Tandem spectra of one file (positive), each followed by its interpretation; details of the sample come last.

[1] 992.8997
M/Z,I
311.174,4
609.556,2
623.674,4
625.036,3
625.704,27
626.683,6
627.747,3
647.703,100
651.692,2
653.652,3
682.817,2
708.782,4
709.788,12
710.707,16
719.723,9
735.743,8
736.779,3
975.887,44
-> Ion formula probably C65H118NO5+. A better scan would help confirm this. It comes off at 73.2 min.

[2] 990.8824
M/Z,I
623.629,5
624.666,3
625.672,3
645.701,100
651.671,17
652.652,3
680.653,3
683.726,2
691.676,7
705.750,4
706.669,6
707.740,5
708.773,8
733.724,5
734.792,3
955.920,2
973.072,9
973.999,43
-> Ion formula probably C65H116NO5+. A better scan would help confirm this. It comes off at 72.7 min.

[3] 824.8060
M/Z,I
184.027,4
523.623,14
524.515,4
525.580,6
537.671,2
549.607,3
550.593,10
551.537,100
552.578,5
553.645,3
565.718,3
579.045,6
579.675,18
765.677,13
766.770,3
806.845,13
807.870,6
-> Ion formula probably C52H106NO5+. It comes off at 72.9 min.

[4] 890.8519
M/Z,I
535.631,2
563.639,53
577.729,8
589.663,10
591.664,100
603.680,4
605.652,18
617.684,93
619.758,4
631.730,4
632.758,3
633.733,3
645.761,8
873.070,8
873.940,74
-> Ion formula probably C57H112NO5+. A better scan would help confirm this. It comes off at 72.9 min.

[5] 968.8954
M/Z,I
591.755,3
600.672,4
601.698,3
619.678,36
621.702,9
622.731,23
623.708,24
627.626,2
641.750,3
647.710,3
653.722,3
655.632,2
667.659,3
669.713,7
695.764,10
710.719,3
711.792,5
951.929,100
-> Ion formula probably C63H118NO5+. A better scan would help confirm this. It comes off at 73.3 min.

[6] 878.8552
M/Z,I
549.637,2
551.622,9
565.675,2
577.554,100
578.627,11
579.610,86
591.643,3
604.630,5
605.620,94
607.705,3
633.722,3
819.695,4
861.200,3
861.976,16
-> Ion formula probably C56H112NO5+. A better scan would help confirm this. It comes off at 73.3 min.

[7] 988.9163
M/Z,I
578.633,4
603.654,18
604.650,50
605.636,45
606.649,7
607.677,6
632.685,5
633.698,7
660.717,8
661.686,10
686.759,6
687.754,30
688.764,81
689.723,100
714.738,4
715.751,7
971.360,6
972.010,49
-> Composition C63H120NO6+; not identified further. The selected precursor is its M+2 isotope peak. It comes off at 73.1 min.

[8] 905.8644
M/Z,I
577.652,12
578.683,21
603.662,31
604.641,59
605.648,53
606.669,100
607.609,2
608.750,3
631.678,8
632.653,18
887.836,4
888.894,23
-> Ion formula probably C57H113N2O5+. A better scan would help confirm this. It comes off at 73.0 min.

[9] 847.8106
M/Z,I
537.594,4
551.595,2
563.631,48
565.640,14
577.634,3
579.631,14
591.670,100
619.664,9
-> Ion formula probably C55H107O5+. A better scan would help confirm this. It comes off at 73.0 min.

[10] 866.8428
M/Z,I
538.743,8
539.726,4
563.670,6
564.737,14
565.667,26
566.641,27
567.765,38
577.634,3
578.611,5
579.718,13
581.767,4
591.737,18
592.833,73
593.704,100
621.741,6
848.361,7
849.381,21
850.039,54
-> Ion formula probably C55H110NO5+. The selected precursor is its M+2 isotope peak. It comes off at 73.0 min.

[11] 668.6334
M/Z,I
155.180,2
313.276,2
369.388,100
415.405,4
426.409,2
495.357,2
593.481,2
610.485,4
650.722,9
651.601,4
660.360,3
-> Composition C45H82NO2+; not identified further. A better scan would help confirm this. Some main peaks are unassigned, so the spectrum may be mixed. It comes off at 73.2 min.

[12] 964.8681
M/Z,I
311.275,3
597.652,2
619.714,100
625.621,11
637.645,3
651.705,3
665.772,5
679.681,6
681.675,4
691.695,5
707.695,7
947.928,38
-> Ion formula probably C63H114NO5+. A better scan would help confirm this. It comes off at 72.7 min.

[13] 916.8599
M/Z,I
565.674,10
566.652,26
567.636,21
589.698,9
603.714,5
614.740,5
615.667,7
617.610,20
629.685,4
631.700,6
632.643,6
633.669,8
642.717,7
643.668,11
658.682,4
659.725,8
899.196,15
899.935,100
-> Ion formula probably C59H112NO5+. The selected precursor is its M+2 isotope peak. It comes off at 72.8 min.

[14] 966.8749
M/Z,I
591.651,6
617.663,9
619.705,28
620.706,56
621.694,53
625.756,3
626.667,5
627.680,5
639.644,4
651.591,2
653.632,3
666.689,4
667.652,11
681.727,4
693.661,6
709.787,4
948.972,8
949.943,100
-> Ion formula probably C63H114NO5+. The selected precursor is its M+2 isotope peak. It comes off at 72.7 min.

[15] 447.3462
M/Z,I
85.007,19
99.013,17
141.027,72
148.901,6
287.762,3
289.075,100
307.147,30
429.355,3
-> Ion formula probably C28H47O4+. A better scan would help confirm this. Some main peaks are unassigned, so the spectrum may be mixed. It comes off at 73.2 min.

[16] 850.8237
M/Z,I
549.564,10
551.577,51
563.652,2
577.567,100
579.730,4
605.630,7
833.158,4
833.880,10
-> Ion formula probably C54H108NO5+. A better scan would help confirm this. It comes off at 72.7 min.

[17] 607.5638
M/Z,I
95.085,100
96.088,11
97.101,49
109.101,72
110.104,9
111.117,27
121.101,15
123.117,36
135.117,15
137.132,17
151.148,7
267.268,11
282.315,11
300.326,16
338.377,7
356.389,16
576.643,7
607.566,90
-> Ion formula probably C39H75O4+. A better scan would help confirm this. It comes off at 72.6 min.

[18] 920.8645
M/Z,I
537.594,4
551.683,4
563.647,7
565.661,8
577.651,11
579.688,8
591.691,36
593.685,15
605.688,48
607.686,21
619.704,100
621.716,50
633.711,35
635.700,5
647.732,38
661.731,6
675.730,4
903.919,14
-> Ion formula probably C58H114NO6+. A better scan would help confirm this. It comes off at 72.8 min.

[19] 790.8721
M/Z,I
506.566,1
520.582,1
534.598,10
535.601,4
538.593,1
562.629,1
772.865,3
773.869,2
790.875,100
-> Mass differences fit H2O to 772.865. [M+H]+ of C54H111NO; a weak lead is N,N-dioctadecyloctadecan-1-amine oxide, CCCCCCCCCCCCCCCCCC[N+]([O-])(CCCCCCCCCCCCCCCCCC)CCCCCCCCCCCCCCCCCC or something close to it. It comes off at 72.7 min.
Structure candidates for C54H111NO [M+H]+, most likely first: N,N-dioctadecyloctadecan-1-amine oxide, CCCCCCCCCCCCCCCCCC[N+]([O-])(CCCCCCCCCCCCCCCCCC)CCCCCCCCCCCCCCCCCC: 60%; something else: 40%

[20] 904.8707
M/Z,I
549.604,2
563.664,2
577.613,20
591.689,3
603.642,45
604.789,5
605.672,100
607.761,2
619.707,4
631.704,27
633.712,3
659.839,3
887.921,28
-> Ion formula probably C58H114NO5+. A better scan would help confirm this. It comes off at 73.3 min.

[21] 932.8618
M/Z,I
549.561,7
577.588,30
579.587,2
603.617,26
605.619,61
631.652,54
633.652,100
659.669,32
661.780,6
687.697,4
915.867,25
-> Ion formula probably C59H114NO6+. A better scan would help confirm this. It comes off at 72.6 min.

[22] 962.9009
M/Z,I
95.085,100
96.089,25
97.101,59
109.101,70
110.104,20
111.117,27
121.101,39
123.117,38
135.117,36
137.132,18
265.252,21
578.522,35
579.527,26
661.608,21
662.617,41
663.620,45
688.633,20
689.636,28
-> Ion formula probably C61H118NO6+. It comes off at 73.1 min.

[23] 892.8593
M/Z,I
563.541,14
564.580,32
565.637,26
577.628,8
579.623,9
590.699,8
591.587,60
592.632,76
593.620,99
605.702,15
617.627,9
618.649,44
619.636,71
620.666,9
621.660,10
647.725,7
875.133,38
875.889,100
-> Ion formula probably C57H112NO5+. The selected precursor is its M+2 isotope peak. It comes off at 73.0 min.

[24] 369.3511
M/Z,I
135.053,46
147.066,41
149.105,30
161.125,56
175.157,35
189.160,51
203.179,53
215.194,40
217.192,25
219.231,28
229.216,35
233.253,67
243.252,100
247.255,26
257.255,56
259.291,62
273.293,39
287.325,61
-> Ion formula probably C27H45+. A better scan would help confirm this. Some main peaks are unassigned, so the spectrum may be mixed. It comes off at 73.2 min.

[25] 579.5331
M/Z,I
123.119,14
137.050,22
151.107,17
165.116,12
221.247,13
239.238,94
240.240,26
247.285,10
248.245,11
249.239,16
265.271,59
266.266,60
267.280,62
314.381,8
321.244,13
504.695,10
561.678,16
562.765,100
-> Composition C37H71O4+; not identified further. A better scan would help confirm this. It comes off at 73.1 min.

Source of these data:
Organism or sample type: Homo sapiens
MS platform: LTQ Orbitrap Velos
Method: lipidomics, positive mode
Time: 12 hours
Treatment: MERS-CoV delta4b mutant infection
Material: Calu-3 2B4 cells
Title: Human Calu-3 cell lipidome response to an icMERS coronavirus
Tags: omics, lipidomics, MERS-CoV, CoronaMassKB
